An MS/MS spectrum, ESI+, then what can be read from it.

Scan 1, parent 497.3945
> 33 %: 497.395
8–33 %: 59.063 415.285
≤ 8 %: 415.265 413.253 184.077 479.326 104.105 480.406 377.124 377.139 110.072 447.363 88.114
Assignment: Ion formula C28H53N2O5+; adduct and structure open. Another ion of the same compound would help confirm this. Retention time: 240 s.

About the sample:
This injection: run type: pooled QC; method: reversed-phase LC-MS QTOF positive mode
Project: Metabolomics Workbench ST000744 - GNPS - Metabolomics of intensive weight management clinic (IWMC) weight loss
